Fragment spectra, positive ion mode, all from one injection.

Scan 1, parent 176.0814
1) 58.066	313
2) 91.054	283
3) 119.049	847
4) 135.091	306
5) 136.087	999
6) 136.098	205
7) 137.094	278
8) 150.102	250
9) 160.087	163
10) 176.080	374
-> Best ion formula, uncertain: C9H10N3O+. Retention 5.8 min.
Peaks:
  m/z 176.080 precursor
  m/z 119.049 C8H7O+
  m/z 91.054 C7H7+

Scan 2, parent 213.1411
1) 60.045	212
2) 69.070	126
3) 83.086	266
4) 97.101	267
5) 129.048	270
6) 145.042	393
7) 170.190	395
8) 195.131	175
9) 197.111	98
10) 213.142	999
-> Losses from the precursor: H2O to 195.131. No formula scored well. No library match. Retention 5.8 min.

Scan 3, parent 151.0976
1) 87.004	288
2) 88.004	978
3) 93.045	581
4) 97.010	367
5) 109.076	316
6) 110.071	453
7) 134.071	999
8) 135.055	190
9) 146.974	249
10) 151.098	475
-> Best ion formula, uncertain: C7H11N4+. Retention 5.9 min.
Peaks:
  m/z 151.098 precursor
  m/z 134.071 C7H8N3+
  m/z 110.071 C5H8N3+
  m/z 109.076 C6H9N2+
  m/z 93.045 C5H5N2+

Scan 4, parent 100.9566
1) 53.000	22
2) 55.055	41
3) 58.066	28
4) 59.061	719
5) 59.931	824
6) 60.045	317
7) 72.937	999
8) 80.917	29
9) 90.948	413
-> Reads as inorganic or metal-containing ion. Retention 10.5 min.

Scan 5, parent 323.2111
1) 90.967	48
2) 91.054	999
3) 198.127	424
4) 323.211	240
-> Ion C21H27N2O+, likely [M+H]+ of C21H26N2O; structure open. Retention 10.5 min.
Possible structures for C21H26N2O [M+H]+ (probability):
  CCC(=O)N(c1ccccc1)C1CCN(Cc2ccccc2)CC1, p=0.35
  3-Cyclohexyl-1,1-dibenzylurea, O=C(NC1CCCCC1)N(Cc1ccccc1)Cc1ccccc1, p=0.09
  other, p=0.56
Peaks:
  m/z 323.211 precursor
  m/z 198.127 C14H16N+
  m/z 91.054 C7H7+

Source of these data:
Mass spectrometer: Q Exactive
This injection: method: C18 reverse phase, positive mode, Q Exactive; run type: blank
Title: ONR Primary - Stool
